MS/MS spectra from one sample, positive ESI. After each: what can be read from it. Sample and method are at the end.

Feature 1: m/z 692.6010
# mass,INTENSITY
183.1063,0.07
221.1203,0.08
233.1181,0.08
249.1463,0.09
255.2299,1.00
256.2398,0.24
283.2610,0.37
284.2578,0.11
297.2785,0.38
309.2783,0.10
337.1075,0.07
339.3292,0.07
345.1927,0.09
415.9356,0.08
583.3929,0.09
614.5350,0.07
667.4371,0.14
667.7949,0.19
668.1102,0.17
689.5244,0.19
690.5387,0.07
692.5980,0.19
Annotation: Tentative formulas, best first: C39H82NO8+, score 0.63. Assuming C39H82NO8+: main product ions: 614.5350 C36H72NO6+, 309.2783 C20H37O2+, 297.2785 C19H37O2+, 284.2578 C17H34NO2+, 283.2610 C18H35O2+, 255.2299 C16H31O2+. RT = 12.2 min

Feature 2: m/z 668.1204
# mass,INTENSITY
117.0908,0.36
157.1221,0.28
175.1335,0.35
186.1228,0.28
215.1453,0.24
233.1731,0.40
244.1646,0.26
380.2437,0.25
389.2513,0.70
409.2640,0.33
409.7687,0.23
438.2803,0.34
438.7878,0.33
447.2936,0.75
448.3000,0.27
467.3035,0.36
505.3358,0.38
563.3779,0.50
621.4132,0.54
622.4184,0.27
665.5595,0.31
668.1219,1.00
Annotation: Small ions: 157.1221 C9H17O2+, 117.0908 C6H13O2+. RT = 12.2 min

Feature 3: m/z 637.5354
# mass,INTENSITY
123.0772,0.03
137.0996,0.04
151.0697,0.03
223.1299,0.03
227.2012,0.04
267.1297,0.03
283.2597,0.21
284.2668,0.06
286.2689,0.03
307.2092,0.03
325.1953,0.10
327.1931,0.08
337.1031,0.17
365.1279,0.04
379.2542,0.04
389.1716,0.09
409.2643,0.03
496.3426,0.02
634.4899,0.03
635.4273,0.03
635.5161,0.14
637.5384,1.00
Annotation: Ion formula probably C39H73O6+. A better scan would help confirm this. RT = 12.2 min

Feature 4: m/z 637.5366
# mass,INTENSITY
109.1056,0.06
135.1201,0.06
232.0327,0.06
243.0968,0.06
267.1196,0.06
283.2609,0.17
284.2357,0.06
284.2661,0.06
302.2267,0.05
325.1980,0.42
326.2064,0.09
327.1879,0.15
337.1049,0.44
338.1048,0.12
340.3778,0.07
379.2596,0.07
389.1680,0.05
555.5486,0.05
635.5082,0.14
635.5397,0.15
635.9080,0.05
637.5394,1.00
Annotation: Ion formula probably C39H73O6+. A better scan would help confirm this. RT = 12.3 min

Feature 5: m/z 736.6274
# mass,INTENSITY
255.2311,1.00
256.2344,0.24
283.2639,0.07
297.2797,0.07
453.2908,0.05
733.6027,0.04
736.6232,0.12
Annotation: Tentative formulas, best first: C41H86NO9+, score 0.16. RT = 12.3 min

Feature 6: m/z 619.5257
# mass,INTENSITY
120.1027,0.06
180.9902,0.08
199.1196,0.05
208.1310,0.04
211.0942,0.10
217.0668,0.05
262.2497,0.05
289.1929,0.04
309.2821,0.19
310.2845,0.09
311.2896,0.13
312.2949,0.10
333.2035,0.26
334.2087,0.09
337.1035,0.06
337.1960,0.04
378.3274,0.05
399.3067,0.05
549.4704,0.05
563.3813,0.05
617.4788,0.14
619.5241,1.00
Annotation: Ion formula probably C39H71O5+. A better scan would help confirm this. RT = 12.4 min

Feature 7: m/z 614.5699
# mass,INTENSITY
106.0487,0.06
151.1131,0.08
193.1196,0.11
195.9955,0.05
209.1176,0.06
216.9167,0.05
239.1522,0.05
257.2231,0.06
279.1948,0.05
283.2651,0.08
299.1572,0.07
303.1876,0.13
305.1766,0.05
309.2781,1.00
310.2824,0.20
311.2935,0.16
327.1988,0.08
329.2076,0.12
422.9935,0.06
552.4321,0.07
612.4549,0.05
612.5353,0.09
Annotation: Ion formula probably C37H76NO5+. RT = 12.4 min.
Fragment ions: 311.2935: C20H39O2+; 309.2781: C20H37O2+; 279.1948: C17H27O3+; 209.1176: C12H17O3+

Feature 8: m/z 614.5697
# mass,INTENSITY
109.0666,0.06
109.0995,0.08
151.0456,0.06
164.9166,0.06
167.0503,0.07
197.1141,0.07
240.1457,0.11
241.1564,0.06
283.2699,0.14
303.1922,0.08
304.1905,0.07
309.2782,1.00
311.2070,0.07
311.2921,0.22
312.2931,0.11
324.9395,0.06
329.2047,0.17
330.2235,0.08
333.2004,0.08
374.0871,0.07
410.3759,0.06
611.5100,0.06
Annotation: Ion formula probably C37H76NO5+. RT = 12.4 min.
Fragment ions: 311.2921: C20H39O2+; 309.2782: C20H37O2+

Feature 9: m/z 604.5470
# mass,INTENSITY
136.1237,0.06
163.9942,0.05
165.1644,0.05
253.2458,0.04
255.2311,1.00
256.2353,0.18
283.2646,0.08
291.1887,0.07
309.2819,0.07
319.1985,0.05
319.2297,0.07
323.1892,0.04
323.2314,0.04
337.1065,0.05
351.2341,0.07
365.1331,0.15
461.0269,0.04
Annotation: Ion formula probably C35H74NO6+. RT = 12.6 min.
Fragment ions: 255.2311: C16H31O2+
Candidates for C35H70O6 [M+NH4]+, with the chance of each: CCCCCCCCCCCCCOCCOCCOCCOCCOC(=O)CCCCCCCCCCCCC (in silico) 0.17; none of these 0.83

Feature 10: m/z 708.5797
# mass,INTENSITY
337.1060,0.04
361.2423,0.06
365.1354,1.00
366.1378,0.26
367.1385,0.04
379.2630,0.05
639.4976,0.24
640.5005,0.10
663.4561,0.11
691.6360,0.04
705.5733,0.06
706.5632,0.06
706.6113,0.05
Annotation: Tentative formulas, best first: C39H84NO5P2+, score 0.09. RT = 12.6 min

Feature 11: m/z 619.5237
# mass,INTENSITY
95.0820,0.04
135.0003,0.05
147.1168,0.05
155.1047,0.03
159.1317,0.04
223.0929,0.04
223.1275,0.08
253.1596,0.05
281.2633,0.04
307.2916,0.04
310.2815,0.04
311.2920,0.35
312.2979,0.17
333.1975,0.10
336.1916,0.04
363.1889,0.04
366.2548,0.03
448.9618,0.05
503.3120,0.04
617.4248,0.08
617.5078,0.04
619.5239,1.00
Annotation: Ion formula probably C39H71O5+. A better scan would help confirm this. RT = 12.6 min

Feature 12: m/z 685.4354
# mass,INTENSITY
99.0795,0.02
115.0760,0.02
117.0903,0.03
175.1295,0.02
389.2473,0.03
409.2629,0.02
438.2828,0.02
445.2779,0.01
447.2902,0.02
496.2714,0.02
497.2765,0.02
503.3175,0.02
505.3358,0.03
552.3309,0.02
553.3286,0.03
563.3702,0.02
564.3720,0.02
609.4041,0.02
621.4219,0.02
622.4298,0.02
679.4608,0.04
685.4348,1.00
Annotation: Composition C42H63NaO4P+; not identified further. This ion alone may not settle the call. RT = 12.6 min

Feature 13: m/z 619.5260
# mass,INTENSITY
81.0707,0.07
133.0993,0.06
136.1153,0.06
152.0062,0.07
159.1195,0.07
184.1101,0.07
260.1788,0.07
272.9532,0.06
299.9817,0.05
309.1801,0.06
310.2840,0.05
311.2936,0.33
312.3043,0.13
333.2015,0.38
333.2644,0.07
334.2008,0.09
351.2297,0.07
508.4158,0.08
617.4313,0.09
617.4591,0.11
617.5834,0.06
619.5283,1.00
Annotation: Ion formula probably C39H71O5+. A better scan would help confirm this. RT = 12.7 min

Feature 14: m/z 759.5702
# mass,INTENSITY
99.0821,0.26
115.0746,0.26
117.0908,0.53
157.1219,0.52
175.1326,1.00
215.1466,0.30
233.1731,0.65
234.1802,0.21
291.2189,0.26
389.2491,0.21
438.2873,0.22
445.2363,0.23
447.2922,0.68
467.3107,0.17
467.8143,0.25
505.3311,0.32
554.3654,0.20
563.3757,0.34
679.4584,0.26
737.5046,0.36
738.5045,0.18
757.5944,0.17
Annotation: Small ions: 157.1219 C9H17O2+, 117.0908 C6H13O2+. RT = 12.8 min

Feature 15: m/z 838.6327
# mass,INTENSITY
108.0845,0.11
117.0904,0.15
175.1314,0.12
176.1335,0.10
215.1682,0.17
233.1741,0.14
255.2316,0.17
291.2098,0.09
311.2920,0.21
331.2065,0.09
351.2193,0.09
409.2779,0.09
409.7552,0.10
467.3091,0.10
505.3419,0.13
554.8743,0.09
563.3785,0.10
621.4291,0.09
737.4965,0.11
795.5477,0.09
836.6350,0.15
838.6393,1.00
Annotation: Ion formula probably C46H89NNaO10+. This ion alone may not settle the call. RT = 12.8 min

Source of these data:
Species: Homo sapiens
Acquired on: maXis
Study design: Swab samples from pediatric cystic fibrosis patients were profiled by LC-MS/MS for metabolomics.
Clinical group: pediatric cystic fibrosis
Method: maXis LC-MS/MS
Data set: Pediatric CF samples
